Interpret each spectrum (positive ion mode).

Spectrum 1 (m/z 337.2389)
major [> 25 %]: 123.0433 [C7H7O2+], 305.2093 [C19H29O3+ (loss of CH4O)]
moderate [5–25 %]: 83.0483 [C5H7O+], 138.0547, 141.0605, 149.0625, 149.1351, 159.1133, 165.1643 [C12H21+], 174.8774, 215.8608, 239.0269, 244.1321, 268.1406, 272.2091, 286.1726, 293.2407, 293.2632, 303.1660, 307.1970, 318.2481, 335.1508
Call: Tentative composition C20H33O4+. RT = 7.6 min

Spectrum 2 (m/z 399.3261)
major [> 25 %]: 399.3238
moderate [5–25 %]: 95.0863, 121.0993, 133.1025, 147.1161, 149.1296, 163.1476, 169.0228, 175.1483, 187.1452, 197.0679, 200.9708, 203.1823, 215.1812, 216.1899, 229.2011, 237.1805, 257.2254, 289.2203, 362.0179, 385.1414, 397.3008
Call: Composition C27H43O2+; not identified further. RT = 7.7 min

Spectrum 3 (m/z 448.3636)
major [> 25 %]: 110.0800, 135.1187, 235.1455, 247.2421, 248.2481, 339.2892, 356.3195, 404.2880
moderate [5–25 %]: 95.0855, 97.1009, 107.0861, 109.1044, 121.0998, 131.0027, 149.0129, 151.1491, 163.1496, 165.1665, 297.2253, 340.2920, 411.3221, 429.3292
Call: Ion C24H50NO6+, likely [M+NH4]+ of C24H46O6; structure open. Some main peaks are unassigned, so the spectrum may be mixed. RT = 7.7 min

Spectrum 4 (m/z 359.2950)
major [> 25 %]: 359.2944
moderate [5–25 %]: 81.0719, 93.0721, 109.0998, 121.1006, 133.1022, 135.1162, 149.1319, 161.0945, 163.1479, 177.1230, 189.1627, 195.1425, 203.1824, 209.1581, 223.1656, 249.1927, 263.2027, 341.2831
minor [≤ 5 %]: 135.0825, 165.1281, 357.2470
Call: Composition C24H39O2+; not identified further. RT = 7.8 min

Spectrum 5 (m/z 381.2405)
major [> 25 %]: 169.0259 [C6H10KO3+], 381.2409 [C20H38KO4+ (precursor)]
moderate [5–25 %]: 83.0865 [C6H11+], 97.1023 [C7H13+], 112.9987 [C3H6KO2+], 193.1941 [C14H25+], 269.2468 [C17H33O2+], 379.2833
minor [≤ 5 %]: 85.1073, 95.0870, 113.1386, 123.1166, 125.1362, 131.0078, 139.0160, 168.9841, 170.0294, 360.0975, 377.2236, 379.2211, 379.3050
Call: Tentative composition C20H38KO4+. This ion alone may not settle the call. RT = 7.6 min

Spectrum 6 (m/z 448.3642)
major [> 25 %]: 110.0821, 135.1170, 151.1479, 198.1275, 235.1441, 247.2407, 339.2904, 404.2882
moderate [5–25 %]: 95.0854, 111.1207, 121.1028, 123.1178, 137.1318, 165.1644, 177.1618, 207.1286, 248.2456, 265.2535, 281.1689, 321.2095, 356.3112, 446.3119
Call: Tentative composition C24H50NO6+. RT = 7.6 min

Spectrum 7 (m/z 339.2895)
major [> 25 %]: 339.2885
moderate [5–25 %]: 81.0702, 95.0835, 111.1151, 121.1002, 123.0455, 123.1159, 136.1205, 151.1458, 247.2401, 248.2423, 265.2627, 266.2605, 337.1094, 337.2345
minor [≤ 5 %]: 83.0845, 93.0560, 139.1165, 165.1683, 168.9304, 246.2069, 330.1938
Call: Tentative composition C21H39O3+. May be an in-source fragment. RT = 7.6 min

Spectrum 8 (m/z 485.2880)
major [> 25 %]: 313.2734 [C19H37O3+]
moderate [5–25 %]: 155.0105 [C3H8O5P+], 173.0240, 247.0568 [C6H16O8P+], 314.2788, 393.2388 [C19H38O6P+ (loss of C3H8O3)], 441.3594, 449.2665 [C22H42O7P+ (loss of 2 H2O)], 467.2732 [C22H44O8P+ (loss of H2O)], 483.3169, 483.3531
minor [≤ 5 %]: 111.1191, 151.0761 [C9H11O2+], 156.0130, 233.1599, 310.3016, 379.3372, 422.3482, 429.3518, 468.3160, 476.2116, 482.3376
Call: Likely the lipid LPG 16:0 (C22H45O9P, [M+H]+). RT = 7.6 min

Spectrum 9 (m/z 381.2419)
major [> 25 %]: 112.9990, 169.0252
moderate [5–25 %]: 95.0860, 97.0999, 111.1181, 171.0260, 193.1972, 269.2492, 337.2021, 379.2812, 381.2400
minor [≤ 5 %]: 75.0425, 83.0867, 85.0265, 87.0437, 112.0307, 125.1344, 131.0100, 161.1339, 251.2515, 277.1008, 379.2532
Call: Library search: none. No confident formula. Low-mass fragments fit 111.1181 C8H15+, 97.0999 C7H13+, 95.0860 C7H11+. RT = 7.5 min

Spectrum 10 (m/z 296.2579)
major [> 25 %]: 278.2466 [C18H32NO+ (loss of H2O)], 279.2471, 296.2581 [C18H34NO2+ (precursor)]
moderate [5–25 %]: 246.9855, 250.2490, 254.1264, 263.1254, 272.1383
minor [≤ 5 %]: 79.0480, 110.0593, 118.9180, 167.0089, 169.1055, 179.1608, 223.1557, 226.2532, 233.0889, 240.0917, 247.0959, 275.1302, 277.2129, 281.1808
Call: Composition C18H34NO2+; not identified further. This scan alone may not settle the call. RT = 7.8 min

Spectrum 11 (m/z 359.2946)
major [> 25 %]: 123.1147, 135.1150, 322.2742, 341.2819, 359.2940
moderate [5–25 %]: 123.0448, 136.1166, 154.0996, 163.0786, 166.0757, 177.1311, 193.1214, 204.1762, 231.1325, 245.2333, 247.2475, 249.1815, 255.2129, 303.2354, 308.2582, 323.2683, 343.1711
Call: Tentative composition C24H39O2+. Some main peaks are unassigned, so the spectrum may be mixed. RT = 7.6 min

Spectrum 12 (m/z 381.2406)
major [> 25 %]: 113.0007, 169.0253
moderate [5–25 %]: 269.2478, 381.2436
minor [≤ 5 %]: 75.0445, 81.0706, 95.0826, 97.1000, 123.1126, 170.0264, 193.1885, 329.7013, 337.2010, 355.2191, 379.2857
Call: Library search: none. Ranked ion formulas (unconfirmed): C23H34NaO3+ 0.12. RT = 7.6 min

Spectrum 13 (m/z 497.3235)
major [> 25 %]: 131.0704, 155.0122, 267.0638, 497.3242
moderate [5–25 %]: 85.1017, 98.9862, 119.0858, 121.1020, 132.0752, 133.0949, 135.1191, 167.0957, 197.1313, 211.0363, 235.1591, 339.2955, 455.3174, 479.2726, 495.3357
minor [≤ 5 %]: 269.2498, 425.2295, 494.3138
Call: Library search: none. No confident formula. Low-mass fragments fit 121.1020 C9H13+, 119.0858 C9H11+, 85.1017 C6H13+. RT = 7.7 min

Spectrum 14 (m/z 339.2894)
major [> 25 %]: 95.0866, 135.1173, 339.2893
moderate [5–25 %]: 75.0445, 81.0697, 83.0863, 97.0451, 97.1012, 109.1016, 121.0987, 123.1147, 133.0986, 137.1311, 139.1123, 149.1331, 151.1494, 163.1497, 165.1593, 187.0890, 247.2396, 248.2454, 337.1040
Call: Composition C21H39O3+; not identified further. May be an in-source fragment. RT = 7.7 min

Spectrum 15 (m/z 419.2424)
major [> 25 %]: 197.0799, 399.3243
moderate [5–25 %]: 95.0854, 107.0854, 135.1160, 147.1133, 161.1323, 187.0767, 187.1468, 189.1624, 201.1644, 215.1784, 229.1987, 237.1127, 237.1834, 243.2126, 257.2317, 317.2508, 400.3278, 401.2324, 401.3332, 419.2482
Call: Tentative composition C24H35O6+. This scan alone may not settle the call. Some main peaks are unassigned, so the spectrum may be mixed. RT = 7.7 min

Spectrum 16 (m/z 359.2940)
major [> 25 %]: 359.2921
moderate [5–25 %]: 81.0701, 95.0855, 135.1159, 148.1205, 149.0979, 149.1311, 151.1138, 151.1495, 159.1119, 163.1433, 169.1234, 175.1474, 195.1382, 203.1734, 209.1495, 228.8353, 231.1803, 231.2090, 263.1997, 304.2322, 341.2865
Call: Composition C24H39O2+; not identified further. RT = 7.8 min

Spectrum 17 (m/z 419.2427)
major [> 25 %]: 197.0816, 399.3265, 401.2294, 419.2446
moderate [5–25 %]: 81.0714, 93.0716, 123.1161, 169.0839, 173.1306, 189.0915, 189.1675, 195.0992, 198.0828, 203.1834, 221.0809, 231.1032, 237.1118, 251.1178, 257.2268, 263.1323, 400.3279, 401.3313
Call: Tentative composition C24H35O6+. Some main peaks are unassigned, so the spectrum may be mixed. RT = 7.7 min

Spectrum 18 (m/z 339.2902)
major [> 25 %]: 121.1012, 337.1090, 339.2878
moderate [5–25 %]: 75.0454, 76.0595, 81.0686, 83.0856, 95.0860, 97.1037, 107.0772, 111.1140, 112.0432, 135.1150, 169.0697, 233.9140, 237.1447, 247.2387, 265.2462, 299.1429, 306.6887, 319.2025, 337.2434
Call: Composition C21H39O3+; not identified further. May be an in-source fragment. RT = 7.7 min

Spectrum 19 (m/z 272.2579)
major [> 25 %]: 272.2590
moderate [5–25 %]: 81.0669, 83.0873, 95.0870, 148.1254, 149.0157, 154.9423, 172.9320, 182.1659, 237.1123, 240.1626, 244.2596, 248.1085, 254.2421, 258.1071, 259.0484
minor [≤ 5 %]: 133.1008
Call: Tentative composition C16H34NO2+. RT = 7.7 min

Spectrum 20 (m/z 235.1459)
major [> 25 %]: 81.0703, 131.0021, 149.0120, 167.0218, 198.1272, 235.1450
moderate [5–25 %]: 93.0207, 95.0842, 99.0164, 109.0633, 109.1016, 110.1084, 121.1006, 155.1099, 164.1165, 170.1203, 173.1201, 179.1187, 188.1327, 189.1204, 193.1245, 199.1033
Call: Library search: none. No confident formula. Low-mass fragments fit 109.1016 C8H13+, 81.0703 C6H9+. RT = 7.7 min

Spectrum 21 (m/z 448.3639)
major [> 25 %]: 95.0866 [C7H11+], 135.1176 [C10H15+], 198.1252, 235.1457, 247.2411, 339.2886 [C21H39O3+], 340.2960, 404.2898
moderate [5–25 %]: 81.0695 [C6H9+], 97.1011 [C7H13+], 109.0993, 110.0846, 121.1005 [C9H13+], 149.0107, 151.1485 [C11H19+], 163.1475 [C12H19+], 165.1635 [C12H21+], 167.0226, 248.2470, 281.1715, 356.3162 [C21H42NO3+ (loss of C3H8O3)], 404.7885
Call: Tentatively CCCCCCCCC=CCCCCCCCC(=O)OC(CO)COCC(O)CO or a related isomer (C24H46O6, [M+NH4]+). RT = 7.7 min.
Chance of each structure for C24H46O6 [M+NH4]+: Diglyceryl monooleate, CCCCCCCCC=CCCCCCCCC(=O)OCC(O)COCC(O)CO: 18%; CCCCCCCCC=CCCCCCCCC(=O)OC(CO)COCC(O)CO: 9%; something else: 73%

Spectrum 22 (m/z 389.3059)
major [> 25 %]: 371.2955 [C25H39O2+ (loss of H2O)], 372.2964
moderate [5–25 %]: 119.0863 [C9H11+], 147.1170 [C11H15+], 158.9947, 175.1454, 209.1543 [C13H21O2+], 229.2055, 235.1712 [C15H23O2+], 263.1996 [C17H27O2+], 289.2179 [C19H29O2+], 321.2508, 339.2684 [C24H35O+ (loss of CH6O2)], 371.2463
minor [≤ 5 %]: 95.0848 [C7H11+], 131.0865 [C10H11+], 133.0994, 145.0988, 175.1815, 187.1533, 213.1649 [C16H21+], 314.1840
Call: Ion C25H41O3+, likely [M+H]+ of C25H40O3; structure open. Likely class: Steroids and steroid derivatives. RT = 7.8 min

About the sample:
Organism: Mus musculus
MS platform: Bruker impact HD (Q-TOF)
Time: embryonic day 17.5
Material: cecum
Data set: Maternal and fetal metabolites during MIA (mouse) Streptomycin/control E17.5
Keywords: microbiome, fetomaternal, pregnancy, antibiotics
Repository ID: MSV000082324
